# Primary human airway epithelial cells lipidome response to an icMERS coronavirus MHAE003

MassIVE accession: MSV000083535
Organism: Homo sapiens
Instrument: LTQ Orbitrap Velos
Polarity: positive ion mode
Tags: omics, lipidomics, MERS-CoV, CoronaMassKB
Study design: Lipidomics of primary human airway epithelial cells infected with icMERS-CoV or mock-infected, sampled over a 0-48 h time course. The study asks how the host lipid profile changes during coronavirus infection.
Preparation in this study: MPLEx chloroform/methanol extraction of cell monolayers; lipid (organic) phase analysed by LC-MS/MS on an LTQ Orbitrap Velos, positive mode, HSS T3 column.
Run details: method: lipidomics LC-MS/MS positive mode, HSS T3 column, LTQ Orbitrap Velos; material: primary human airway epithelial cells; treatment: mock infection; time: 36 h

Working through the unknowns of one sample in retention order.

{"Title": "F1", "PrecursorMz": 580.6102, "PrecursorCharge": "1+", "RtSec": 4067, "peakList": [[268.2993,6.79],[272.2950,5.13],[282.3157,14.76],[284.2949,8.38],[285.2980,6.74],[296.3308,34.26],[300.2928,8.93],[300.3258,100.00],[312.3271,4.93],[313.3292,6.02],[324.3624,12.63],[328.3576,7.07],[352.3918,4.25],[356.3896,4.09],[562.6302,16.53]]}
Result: Reads as inorganic or metal-containing ion. A better scan would help confirm this. (p = 0.78)

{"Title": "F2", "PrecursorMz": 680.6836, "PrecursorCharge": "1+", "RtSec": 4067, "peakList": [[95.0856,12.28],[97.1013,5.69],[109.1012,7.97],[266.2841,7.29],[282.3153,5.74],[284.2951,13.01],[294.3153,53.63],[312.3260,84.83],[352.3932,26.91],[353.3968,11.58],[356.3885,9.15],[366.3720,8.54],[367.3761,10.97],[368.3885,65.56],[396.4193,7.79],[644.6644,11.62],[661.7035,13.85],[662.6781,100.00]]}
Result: Precursor loses 2 H2O to 644.6644. Fragments with one fitting formula: 109.1012 C8H13+, 97.1013 C7H13+, 95.0856 C7H11+.

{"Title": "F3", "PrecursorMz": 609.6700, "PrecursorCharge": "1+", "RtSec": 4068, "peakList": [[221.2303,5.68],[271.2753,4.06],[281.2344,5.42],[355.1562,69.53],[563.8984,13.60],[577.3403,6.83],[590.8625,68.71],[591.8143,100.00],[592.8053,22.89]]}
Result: Reads as inorganic or metal-containing ion. (p = 0.65)

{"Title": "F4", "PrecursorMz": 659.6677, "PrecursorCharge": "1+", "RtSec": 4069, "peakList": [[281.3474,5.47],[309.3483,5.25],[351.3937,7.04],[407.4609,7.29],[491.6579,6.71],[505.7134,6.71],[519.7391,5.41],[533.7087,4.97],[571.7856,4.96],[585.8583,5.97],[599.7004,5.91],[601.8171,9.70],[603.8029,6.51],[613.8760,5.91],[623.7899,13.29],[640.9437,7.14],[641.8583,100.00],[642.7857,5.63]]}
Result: Reads as inorganic or metal-containing ion. (p = 0.65)

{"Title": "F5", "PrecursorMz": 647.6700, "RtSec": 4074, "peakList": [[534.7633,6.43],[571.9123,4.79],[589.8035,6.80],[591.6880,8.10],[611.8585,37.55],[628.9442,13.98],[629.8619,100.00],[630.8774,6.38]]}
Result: Reads as inorganic or metal-containing ion. (p = 0.65)

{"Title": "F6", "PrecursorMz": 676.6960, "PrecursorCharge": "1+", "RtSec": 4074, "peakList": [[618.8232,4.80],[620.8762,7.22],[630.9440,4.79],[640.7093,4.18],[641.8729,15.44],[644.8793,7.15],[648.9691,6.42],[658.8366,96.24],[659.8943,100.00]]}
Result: Reads as inorganic or metal-containing ion. (p = 0.65)

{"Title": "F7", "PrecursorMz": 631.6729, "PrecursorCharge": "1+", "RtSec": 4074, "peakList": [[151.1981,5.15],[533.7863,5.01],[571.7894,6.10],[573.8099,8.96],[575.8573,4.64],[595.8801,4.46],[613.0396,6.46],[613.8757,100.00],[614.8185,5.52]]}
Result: Reads as inorganic or metal-containing ion. (p = 0.65)

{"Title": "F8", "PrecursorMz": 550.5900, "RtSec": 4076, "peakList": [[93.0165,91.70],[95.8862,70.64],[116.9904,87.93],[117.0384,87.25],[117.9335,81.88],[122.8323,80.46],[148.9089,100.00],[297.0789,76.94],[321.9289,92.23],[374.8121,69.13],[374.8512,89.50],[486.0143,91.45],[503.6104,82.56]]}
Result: Reads as inorganic or metal-containing ion. (p = 0.65)

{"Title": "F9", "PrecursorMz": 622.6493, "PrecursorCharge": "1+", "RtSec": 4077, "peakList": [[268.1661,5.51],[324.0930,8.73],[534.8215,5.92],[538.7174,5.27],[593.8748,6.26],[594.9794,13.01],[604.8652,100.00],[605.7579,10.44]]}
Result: Reads as inorganic or metal-containing ion. (p = 0.65)

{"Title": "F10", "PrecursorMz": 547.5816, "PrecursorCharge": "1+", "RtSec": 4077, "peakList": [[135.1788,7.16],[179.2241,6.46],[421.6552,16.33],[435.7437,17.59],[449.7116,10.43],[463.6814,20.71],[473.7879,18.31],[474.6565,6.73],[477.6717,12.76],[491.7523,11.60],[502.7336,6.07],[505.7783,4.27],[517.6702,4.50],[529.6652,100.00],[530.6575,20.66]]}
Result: Reads as inorganic or metal-containing ion. (p = 0.65)

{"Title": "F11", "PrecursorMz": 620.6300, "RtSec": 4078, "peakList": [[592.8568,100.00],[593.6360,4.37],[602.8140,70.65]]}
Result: Reads as inorganic or metal-containing ion. A better scan would help confirm this. (p = 0.78)

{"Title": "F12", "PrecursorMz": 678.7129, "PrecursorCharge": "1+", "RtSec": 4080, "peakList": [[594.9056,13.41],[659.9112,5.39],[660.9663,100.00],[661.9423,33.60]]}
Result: Reads as inorganic or metal-containing ion. (p = 0.65)

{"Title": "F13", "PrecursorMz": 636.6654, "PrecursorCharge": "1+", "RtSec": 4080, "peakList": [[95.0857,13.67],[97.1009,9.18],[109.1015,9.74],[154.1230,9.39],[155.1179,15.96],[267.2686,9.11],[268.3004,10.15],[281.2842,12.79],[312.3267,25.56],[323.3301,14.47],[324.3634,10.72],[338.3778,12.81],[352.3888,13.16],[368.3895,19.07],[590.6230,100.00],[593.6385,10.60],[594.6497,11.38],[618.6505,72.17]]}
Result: Precursor loses C2H6O to 590.6230. Fragments with one fitting formula: 154.1230 C9H16NO+, 109.1015 C8H13+, 97.1009 C7H13+, 95.0857 C7H11+.

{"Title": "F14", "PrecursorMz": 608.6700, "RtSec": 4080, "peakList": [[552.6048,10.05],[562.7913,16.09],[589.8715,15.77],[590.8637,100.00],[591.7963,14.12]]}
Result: Best ion formula, uncertain: C41H86NO+.

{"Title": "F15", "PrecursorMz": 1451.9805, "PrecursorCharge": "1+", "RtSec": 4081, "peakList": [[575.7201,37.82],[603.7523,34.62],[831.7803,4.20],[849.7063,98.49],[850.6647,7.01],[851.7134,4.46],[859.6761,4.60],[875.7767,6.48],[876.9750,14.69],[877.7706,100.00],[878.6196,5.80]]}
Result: Best ion formula, uncertain: C79H146NaO17P2+. A better scan would help confirm this. Some main peaks are unassigned, so the spectrum may be mixed.

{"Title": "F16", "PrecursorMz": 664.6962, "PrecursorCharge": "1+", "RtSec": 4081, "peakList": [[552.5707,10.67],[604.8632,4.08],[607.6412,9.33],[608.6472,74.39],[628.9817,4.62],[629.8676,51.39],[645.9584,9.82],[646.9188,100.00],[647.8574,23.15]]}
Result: Best ion formula, uncertain: C44H90NO2+. A better scan would help confirm this.

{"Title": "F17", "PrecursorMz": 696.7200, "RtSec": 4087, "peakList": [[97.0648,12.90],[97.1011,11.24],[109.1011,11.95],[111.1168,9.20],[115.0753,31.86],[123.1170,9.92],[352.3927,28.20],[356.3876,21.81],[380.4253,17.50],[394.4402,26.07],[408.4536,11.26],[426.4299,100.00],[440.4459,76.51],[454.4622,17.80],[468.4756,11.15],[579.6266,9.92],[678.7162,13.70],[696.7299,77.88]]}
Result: Candidate ion formulas, none certain: C45H94NO3+ (score 0.51, explains 88%). Under C45H94NO3+: fragments: 468.4756 C30H62NO2+, 454.4622 C29H60NO2+, 440.4459 C28H58NO2+, 426.4299 C27H56NO2+, 394.4402 C27H56N+, 380.4253 C26H54N+, 356.3876 C23H50NO+, 352.3927 C24H50N+, 123.1170 C9H15+, 115.0753 C6H11O2+, 111.1168 C8H15+, 109.1011 C8H13+, 97.1011 C7H13+, 97.0648 C6H9O+.

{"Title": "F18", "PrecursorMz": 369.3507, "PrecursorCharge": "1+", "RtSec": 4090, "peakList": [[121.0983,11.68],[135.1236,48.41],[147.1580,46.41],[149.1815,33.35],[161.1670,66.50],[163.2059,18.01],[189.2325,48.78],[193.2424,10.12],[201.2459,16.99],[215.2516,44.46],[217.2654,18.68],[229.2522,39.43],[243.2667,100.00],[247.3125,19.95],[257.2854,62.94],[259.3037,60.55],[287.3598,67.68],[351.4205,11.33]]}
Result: Ion formula C27H45+; adduct and structure open. A better scan would help confirm this. Some main peaks are unassigned, so the spectrum may be mixed.

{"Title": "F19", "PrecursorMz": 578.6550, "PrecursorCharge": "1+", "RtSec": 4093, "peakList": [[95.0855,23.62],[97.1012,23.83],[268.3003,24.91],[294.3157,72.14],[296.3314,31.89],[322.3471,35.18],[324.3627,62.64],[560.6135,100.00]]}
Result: Fragments with one fitting formula: 97.1012 C7H13+, 95.0855 C7H11+.

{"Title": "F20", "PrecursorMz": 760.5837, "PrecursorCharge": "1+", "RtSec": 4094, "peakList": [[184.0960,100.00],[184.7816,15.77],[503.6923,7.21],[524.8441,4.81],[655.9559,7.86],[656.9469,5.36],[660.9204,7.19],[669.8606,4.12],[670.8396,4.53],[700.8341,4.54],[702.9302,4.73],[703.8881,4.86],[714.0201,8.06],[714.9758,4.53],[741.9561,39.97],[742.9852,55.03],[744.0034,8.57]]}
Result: Probably PC 34:1, C42H82NO8P, as [M+H]+.

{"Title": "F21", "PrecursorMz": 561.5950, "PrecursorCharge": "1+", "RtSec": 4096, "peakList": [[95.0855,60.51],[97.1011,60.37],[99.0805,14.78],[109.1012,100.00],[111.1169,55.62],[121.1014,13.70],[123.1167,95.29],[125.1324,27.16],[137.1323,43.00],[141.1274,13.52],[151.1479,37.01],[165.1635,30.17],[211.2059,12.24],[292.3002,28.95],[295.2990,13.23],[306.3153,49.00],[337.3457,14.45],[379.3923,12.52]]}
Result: Best ion formula, uncertain: C39H77O+. (p = 0.57).
Peaks:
  95.0855 = C7H11+
  97.1011 = C7H13+
  99.0805 = C6H11O+
  109.1012 = C8H13+
  111.1169 = C8H15+
  121.1014 = C9H13+
  123.1167 = C9H15+
  125.1324 = C9H17+
  137.1323 = C10H17+
  141.1274 = C9H17O+
  151.1479 = C11H19+
  165.1635 = C12H21+
  211.2059 = C14H27O+
  295.2990 = C20H39O+
  337.3457 = C23H45O+
  379.3923 = C26H51O+
Structure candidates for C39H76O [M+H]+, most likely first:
  nonatriacont-30-en-2-one, CCCCCCCCC=CCCCCCCCCCCCCCCCCCCCCCCCCCCCC(C)=O 0.35
  something else 0.65

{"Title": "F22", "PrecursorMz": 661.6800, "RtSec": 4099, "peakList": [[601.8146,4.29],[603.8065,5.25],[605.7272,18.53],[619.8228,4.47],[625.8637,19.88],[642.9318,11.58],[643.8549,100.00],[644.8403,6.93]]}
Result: Reads as inorganic or metal-containing ion. (p = 0.65)

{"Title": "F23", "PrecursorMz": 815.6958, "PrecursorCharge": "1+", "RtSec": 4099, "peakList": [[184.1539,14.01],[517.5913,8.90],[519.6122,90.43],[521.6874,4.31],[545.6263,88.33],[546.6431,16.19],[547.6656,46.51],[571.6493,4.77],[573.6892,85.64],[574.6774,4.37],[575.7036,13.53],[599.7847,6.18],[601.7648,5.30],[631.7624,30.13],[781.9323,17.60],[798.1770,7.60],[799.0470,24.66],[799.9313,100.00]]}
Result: Ion formula C47H96N2O6P+; adduct and structure open. A better scan would help confirm this.

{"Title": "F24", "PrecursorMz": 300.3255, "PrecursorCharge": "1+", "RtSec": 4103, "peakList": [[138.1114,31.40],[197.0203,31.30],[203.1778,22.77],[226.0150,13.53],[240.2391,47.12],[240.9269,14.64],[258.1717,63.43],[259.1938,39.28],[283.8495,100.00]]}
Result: Best ion formula, uncertain: C19H42NO+. A better scan would help confirm this. Some main peaks are unassigned, so the spectrum may be mixed.

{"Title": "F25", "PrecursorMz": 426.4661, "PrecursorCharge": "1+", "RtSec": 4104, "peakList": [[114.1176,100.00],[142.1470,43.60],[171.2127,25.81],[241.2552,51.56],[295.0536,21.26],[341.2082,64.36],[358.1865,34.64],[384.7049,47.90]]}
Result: Ion formula C28H60NO+; adduct and structure open. A better scan would help confirm this. Some main peaks are unassigned, so the spectrum may be mixed.
